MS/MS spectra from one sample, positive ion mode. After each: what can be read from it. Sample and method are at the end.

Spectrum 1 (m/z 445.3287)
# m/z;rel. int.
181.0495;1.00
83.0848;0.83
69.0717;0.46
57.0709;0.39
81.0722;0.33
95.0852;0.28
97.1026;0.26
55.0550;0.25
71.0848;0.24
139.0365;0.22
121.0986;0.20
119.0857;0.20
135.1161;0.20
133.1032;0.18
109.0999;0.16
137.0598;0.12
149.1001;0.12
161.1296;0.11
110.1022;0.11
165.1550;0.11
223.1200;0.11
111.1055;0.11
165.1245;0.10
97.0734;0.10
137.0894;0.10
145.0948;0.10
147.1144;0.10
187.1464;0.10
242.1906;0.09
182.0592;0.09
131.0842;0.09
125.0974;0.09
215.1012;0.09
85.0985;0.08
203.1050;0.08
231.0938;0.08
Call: Ion formula probably C28H45O4+. Retention 44.6 min.
Chance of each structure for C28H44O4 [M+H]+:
5,9-Epidioxy-3-hydroxyergost-7-en-6-one, CC(C)C(C)CCC(C)C1CCC2C3=CC(=O)C45CC(O)CCC4(C)C3(CCC21C)OO5 0.13
none of these 0.87
Peak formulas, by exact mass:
55.0550: C4H7+
57.0709: C4H9+
71.0848: C5H11+
83.0848: C6H11+
95.0852: C7H11+
109.0999: C8H13+
119.0857: C9H11+
131.0842: C10H11+
135.1161: C10H15+
137.0598: C8H9O2+
181.0495: C9H9O4+
187.1464: C14H19+
203.1050: C13H15O2+

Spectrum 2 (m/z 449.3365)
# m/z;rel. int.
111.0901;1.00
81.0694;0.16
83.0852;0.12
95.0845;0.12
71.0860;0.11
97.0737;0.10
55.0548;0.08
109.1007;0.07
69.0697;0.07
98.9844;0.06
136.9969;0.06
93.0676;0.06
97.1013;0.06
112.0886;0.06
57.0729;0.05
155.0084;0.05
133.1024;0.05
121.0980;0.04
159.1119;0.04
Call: Low-mass fragments fit 109.1007 C8H13+, 97.1013 C7H13+, 83.0852 C6H11+, 81.0694 C6H9+, 71.0860 C5H11+, 69.0697 C5H9+, 55.0548 C4H7+. Formula candidates: C26H45N2O4+, score 0.38. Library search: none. Retention 44.9 min.

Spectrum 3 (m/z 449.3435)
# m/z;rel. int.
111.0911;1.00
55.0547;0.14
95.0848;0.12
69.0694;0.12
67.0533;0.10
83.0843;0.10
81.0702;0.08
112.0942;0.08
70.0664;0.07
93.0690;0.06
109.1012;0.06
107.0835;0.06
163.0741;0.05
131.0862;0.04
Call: Low-mass fragments fit 111.0911 C6H11N2+, 109.1012 C8H13+, 95.0848 C7H11+, 93.0690 C7H9+, 83.0843 C6H11+, 81.0702 C6H9+, 69.0694 C5H9+, 55.0547 C4H7+. No confident formula. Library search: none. Retention 44.7 min.

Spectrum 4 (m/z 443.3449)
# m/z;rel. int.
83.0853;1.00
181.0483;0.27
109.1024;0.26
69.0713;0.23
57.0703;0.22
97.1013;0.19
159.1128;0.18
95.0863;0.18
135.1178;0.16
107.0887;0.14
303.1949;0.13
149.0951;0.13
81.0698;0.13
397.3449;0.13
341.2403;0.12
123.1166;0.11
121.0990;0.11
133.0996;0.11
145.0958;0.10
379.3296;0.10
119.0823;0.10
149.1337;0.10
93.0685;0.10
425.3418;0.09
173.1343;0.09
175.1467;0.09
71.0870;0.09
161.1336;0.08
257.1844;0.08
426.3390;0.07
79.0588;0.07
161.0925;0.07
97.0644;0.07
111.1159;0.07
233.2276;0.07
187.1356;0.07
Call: Mass differences fit CH2O2 + H2O to 379.3296. Low-mass fragments fit 145.0958 C6H13N2O2+, 123.1166 C9H15+, 111.1159 C8H15+, 97.1013 C7H13+, 95.0863 C7H11+, 83.0853 C6H11+, 81.0698 C6H9+, 57.0703 C4H9+. Formula candidates: C24H47N2O5+, score 0.36. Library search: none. Retention 44.8 min.

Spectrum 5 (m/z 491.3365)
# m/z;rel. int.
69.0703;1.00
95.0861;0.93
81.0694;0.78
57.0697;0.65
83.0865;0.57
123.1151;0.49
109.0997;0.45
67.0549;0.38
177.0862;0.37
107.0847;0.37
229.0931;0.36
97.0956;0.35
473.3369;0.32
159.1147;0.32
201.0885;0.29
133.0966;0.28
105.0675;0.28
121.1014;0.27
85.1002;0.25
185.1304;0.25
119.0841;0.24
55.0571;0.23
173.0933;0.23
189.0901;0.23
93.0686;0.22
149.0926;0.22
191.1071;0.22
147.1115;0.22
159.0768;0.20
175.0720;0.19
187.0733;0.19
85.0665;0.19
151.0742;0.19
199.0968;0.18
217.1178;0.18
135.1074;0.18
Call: Low-mass fragments fit 147.1115 C6H15N2O2+, 121.1014 C9H13+, 107.0847 C8H11+, 95.0861 C7H11+, 85.1002 C6H13+, 81.0694 C6H9+, 69.0703 C5H9+, 67.0549 C5H7+, 57.0697 C4H9+. No confident formula. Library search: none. Retention 44.9 min.

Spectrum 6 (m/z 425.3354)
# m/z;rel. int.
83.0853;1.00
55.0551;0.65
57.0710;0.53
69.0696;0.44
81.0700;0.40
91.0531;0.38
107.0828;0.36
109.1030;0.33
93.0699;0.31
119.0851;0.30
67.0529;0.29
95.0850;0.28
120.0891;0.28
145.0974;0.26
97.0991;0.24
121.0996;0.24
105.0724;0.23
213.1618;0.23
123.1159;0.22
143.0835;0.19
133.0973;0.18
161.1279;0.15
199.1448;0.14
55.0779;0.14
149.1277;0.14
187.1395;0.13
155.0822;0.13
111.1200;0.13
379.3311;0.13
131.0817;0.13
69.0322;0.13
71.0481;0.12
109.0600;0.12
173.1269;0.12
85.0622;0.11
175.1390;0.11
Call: Likely stigmasta-4,22-diene-3,6-dione, CCC(C=CC(C)C1CCC2C3CC(=O)C4=CC(=O)CCC4(C)C3CCC12C)C(C)C (C29H44O2, [M+H]+). Class: Steroids and steroid derivatives. Retention 44.5 min.
Chance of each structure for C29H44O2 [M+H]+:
stigmasta-4,22-diene-3,6-dione, CCC(C=CC(C)C1CCC2C3CC(=O)C4=CC(=O)CCC4(C)C3CCC12C)C(C)C 0.72
none of these 0.28
Peak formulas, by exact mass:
55.0551: C4H7+
67.0529: C5H7+
69.0322: C4H5O+
69.0696: C5H9+
71.0481: C4H7O+
81.0700: C6H9+
83.0853: C6H11+
91.0531: C7H7+
93.0699: C7H9+
95.0850: C7H11+
119.0851: C9H11+
121.0996: C9H13+
123.1159: C9H15+
213.1618: C16H21+
379.3311: C28H43+ (CH2O2 lost)

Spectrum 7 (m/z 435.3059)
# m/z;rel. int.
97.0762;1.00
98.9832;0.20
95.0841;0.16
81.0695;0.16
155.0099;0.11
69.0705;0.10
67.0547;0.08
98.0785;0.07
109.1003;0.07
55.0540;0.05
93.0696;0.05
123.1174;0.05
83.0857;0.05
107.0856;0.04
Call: Low-mass fragments fit 109.1003 C8H13+, 97.0762 C5H9N2+, 93.0696 C7H9+, 81.0695 C6H9+, 69.0705 C5H9+, 67.0547 C5H7+, 55.0540 C4H7+. No confident formula. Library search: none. Retention 44.6 min.

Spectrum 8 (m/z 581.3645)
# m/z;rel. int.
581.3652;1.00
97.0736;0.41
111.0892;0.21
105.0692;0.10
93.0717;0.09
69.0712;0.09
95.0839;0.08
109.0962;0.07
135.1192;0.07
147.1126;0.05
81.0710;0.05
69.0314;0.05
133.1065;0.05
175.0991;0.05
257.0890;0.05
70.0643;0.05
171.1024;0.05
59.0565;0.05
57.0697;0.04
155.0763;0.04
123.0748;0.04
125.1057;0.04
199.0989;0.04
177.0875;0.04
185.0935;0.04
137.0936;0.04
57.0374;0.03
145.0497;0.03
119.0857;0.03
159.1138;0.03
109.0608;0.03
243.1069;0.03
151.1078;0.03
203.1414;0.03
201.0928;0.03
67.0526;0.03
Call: Low-mass fragments fit 119.0857 C9H11+, 105.0692 C8H9+, 70.0643 C4H8N+, 57.0697 C4H9+. No confident formula. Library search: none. Retention 44.2 min.

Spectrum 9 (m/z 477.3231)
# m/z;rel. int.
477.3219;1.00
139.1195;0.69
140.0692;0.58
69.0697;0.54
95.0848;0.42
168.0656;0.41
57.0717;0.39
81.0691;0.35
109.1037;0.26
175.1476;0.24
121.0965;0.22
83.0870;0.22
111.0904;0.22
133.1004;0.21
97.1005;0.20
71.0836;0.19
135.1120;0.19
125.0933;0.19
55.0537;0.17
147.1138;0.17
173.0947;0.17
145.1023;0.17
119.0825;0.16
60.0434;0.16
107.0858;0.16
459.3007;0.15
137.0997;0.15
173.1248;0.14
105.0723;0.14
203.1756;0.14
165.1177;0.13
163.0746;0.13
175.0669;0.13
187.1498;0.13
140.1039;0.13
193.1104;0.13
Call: Low-mass fragments fit 133.1004 C10H13+, 107.0858 C8H11+, 97.1005 C7H13+, 95.0848 C7H11+, 81.0691 C6H9+, 69.0697 C5H9+, 60.0434 C2H6NO+, 55.0537 C4H7+. No confident formula. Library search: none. Retention 45.1 min.

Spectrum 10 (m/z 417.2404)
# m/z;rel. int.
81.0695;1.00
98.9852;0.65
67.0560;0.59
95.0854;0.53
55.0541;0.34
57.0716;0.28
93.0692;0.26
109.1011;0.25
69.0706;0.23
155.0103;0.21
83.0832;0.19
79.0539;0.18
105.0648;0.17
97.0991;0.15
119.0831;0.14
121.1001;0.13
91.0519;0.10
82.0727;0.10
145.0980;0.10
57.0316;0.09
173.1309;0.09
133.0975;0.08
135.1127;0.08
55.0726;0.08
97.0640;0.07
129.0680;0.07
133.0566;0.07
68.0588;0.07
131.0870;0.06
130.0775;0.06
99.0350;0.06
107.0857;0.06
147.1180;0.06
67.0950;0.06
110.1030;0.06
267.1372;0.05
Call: Low-mass fragments fit 109.1011 C8H13+, 107.0857 C8H11+, 105.0648 C3H9N2O2+, 95.0854 C7H11+, 93.0692 C7H9+, 81.0695 C6H9+, 79.0539 C6H7+, 69.0706 C5H9+, 55.0541 C4H7+. No confident formula. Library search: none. Retention 44.7 min.

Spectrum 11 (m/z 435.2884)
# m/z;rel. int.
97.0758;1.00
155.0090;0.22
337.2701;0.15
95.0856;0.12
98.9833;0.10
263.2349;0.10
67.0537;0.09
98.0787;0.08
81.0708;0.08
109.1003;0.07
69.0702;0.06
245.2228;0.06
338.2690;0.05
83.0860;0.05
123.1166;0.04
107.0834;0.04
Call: Low-mass fragments fit 109.1003 C8H13+, 97.0758 C5H9N2+, 95.0856 C7H11+, 69.0702 C5H9+, 67.0537 C5H7+. No confident formula. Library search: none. Retention 44.8 min.

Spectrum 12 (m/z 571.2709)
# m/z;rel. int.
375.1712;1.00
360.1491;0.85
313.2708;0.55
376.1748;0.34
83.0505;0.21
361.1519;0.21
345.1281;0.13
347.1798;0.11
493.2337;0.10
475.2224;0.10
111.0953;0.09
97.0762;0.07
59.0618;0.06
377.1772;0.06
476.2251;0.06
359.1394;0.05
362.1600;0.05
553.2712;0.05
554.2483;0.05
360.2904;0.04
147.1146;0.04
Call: Low-mass fragments fit 97.0762 C5H9N2+. Formula candidates: C29H39N4O8+, score 0.11. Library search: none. Retention 44.2 min.

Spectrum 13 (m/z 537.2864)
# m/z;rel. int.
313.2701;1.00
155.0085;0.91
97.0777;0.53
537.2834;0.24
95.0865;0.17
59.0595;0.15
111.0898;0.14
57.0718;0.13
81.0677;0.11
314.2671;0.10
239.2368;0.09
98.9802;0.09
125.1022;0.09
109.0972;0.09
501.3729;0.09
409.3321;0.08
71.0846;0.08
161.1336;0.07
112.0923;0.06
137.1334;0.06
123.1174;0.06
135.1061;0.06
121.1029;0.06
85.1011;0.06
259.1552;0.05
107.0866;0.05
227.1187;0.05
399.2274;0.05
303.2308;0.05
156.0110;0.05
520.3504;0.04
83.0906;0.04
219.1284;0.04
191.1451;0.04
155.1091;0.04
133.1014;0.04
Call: Low-mass fragments fit 123.1174 C9H15+, 85.1011 C6H13+, 71.0846 C5H11+, 59.0595 C2H7N2+. No confident formula. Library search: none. Retention 45.4 min.

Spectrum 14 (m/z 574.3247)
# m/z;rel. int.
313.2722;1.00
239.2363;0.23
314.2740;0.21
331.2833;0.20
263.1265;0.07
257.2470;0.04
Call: Tentatively the lipid SQMG 16:0 (C25H48O11S, [M+NH4]+). Retention 44.8 min.
Peak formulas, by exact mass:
239.2363: C16H31O+
257.2470: C16H33O2+
263.1265: C15H19O4+
313.2722: C19H37O3+
331.2833: C19H39O4+

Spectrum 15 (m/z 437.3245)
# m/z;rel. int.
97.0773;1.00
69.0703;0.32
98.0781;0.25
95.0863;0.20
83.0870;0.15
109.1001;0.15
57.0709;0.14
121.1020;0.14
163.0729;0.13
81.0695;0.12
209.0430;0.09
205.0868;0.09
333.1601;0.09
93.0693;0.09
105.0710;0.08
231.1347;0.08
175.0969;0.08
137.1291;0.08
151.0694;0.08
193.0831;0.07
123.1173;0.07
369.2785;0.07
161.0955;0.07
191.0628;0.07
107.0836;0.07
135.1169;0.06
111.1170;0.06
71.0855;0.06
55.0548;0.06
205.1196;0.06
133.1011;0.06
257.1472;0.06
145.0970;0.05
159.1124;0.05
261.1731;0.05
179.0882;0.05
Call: Ion formula probably C26H45O5+. A better scan would help confirm this. Much of the strong signal is not assigned to this ion. Retention 45.0 min.

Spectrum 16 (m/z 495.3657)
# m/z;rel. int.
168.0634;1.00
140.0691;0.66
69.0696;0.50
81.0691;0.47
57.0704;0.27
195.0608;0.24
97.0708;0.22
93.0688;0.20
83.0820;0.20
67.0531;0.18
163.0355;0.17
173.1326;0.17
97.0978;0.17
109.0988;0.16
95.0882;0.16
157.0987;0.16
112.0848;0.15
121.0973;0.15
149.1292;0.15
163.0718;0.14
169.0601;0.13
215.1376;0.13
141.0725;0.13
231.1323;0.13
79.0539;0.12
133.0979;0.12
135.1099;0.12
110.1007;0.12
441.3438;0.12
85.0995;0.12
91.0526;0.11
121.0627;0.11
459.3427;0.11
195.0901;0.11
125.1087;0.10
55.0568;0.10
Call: Ion formula probably C29H51O6+. Much of the strong signal is not assigned to this ion. Retention 45.0 min.

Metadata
Organism or sample type: Sarcandra hainanensis
MS platform: 6520B Q-TOF LC/MS
Preparation in this study: Plant extract analysed by UPLC-MS/MS on an Agilent 6520B Q-TOF in positive mode, with separate acquisitions for precursor ranges 200-400, 400-600 and 600-1000.
Sample metadata: material: plant extract
Data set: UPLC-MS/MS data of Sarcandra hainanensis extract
